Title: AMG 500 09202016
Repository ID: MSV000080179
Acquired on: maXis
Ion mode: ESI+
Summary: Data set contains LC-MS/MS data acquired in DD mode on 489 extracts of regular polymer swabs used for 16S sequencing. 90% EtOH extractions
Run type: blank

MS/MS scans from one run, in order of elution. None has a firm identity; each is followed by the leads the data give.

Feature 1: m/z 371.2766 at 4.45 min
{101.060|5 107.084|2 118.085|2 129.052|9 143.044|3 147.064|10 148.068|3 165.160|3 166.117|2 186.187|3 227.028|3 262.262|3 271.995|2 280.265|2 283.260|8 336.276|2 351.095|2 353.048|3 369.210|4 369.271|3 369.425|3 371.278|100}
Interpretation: Tentative composition C21H39O5+. A better scan would help confirm this.

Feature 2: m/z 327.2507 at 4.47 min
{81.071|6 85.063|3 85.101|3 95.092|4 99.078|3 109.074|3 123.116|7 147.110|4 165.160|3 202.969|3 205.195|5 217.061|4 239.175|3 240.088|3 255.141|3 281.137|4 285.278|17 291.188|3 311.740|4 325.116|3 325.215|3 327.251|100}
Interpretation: Tentative composition C19H35O4+. A better scan would help confirm this.

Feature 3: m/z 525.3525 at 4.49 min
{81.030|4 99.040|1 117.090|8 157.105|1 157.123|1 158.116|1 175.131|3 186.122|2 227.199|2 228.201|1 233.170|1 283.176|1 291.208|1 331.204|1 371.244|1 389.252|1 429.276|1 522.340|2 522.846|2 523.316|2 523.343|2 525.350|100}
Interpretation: By mass alone: 157.123 C9H17O2+. No confident formula. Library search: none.

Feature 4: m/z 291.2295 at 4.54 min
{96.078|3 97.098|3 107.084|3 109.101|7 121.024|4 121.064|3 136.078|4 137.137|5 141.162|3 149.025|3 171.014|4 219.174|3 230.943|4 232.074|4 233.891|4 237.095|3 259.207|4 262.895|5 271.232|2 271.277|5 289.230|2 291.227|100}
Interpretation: Composition C17H32NaO2+; not identified further. Another ion of the same compound would help confirm this.

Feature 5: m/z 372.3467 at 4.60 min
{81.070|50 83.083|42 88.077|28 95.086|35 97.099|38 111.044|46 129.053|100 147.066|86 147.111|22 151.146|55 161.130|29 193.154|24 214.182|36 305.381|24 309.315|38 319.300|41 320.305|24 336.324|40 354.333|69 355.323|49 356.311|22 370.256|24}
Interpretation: Neutral losses: 2 H2O to 336.324. By mass alone: 95.086 C7H11+, 81.070 C6H9+. No confident formula. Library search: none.

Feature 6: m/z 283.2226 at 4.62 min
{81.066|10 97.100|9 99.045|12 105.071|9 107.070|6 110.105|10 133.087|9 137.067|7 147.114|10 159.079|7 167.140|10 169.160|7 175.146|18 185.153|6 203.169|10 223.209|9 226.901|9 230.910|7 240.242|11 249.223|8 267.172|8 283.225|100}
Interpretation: By mass alone: 107.070 C4H11O3+. No confident formula. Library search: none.

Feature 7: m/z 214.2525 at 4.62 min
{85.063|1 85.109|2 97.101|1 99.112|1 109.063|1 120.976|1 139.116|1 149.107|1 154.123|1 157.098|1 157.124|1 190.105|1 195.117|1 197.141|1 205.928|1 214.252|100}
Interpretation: Tentative composition C14H32N+.

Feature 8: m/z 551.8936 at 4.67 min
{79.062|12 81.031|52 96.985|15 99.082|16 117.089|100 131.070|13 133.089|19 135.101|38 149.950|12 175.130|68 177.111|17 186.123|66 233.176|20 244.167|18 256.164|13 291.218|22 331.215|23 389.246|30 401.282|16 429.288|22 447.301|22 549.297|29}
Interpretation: By mass alone: 135.101 C6H15O3+. No confident formula. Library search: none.

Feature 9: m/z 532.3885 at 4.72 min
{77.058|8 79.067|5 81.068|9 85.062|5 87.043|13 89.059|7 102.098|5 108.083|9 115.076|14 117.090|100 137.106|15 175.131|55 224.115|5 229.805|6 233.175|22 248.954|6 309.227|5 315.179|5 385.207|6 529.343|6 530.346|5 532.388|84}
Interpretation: By mass alone: 115.076 C6H11O2+, 89.059 C4H9O2+. No confident formula. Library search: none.

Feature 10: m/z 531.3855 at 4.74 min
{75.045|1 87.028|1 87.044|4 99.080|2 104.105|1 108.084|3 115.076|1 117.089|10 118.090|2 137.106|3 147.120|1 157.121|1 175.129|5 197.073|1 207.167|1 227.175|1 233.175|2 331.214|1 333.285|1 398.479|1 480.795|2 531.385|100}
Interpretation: By mass alone: 137.106 C8H13N2+, 115.076 C6H11O2+, 87.044 C4H7O2+. No confident formula. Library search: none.

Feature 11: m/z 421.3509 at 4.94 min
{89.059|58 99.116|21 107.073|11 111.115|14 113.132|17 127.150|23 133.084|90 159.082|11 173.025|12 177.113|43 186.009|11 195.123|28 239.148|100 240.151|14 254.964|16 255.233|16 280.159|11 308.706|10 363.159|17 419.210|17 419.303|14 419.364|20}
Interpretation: C23H49O6+; most likely C23H48O6 as [M+H]+. No structure assigned.

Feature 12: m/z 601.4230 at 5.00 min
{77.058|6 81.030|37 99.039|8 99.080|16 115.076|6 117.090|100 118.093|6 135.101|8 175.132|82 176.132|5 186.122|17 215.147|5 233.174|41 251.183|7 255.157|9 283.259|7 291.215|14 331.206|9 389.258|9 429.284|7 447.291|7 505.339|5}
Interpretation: By mass alone: 135.101 C6H15O3+, 115.076 C6H11O2+. No confident formula. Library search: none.

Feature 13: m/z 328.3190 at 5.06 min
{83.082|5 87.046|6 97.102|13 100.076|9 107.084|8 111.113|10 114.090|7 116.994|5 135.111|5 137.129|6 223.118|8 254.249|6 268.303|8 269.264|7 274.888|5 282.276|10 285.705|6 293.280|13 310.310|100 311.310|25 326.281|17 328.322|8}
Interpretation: Tentative composition C20H42NO2+. (p = 0.83).
Peak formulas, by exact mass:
  97.102: C7H13+
  100.076: C5H10NO+
  114.090: C6H12NO+
  254.249: C16H32NO+ (loss of C4H10O)
  310.310: C20H40NO+ (loss of H2O)
  328.322: precursor

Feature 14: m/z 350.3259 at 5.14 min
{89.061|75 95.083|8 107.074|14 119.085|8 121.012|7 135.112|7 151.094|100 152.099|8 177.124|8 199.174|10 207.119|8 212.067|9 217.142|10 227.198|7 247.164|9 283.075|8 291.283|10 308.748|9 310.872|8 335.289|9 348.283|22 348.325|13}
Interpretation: Tentative composition C19H44NO4+. Much of the strong signal is not assigned to this ion.

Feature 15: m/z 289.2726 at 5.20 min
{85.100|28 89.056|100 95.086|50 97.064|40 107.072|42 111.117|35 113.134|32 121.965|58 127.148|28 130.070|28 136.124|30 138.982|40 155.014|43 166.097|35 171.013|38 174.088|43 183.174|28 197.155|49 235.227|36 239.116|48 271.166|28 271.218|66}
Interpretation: Tentative composition C17H37O3+. A better scan would help confirm this. Much of the strong signal is not assigned to this ion.

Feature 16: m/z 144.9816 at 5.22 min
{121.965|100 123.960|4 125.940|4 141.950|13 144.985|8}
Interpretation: C2H7ClO3P+; most likely C2H6ClO3P as [M+H]+. No structure assigned. Much of the strong signal is not assigned to this ion.

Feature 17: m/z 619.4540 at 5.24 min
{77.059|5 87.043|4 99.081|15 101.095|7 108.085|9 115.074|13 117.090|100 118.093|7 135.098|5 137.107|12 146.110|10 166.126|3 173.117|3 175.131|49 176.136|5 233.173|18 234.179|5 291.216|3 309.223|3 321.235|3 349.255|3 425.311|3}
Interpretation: By mass alone: 137.107 C8H13N2+, 99.081 C6H11O+, 77.059 C3H9O2+. No confident formula. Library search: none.

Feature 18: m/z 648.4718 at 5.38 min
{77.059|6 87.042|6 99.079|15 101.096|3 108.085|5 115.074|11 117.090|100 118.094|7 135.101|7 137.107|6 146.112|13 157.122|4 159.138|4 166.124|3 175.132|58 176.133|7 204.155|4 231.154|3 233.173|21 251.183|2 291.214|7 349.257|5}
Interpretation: By mass alone: 137.107 C8H13N2+, 135.101 C6H15O3+, 77.059 C3H9O2+. No confident formula. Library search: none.

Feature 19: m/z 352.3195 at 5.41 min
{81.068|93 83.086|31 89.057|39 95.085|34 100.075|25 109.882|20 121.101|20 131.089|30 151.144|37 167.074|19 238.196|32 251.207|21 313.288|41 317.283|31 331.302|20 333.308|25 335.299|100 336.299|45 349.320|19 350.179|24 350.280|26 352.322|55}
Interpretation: Tentative composition C22H42NO2+. A better scan would help confirm this. Much of the strong signal is not assigned to this ion.

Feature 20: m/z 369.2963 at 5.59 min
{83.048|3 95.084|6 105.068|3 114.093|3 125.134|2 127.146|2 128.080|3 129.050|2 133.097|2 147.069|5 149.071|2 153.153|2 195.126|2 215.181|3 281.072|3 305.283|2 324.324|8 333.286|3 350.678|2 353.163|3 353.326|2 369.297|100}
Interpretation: By mass alone: 133.097 C5H13N2O2+. No confident formula. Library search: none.

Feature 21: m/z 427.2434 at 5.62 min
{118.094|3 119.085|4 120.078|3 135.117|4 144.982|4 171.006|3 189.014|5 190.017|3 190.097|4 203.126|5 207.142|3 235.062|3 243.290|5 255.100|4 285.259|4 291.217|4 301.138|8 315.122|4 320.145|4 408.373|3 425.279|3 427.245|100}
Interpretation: By mass alone: 135.117 C10H15+, 119.085 C9H11+. No confident formula. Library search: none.

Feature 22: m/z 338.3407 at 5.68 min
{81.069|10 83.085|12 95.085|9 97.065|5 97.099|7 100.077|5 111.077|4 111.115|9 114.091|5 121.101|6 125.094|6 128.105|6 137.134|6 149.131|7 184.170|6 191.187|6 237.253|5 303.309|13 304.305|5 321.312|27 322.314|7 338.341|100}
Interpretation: Composition C22H44NO+; not identified further. A better scan would help confirm this.
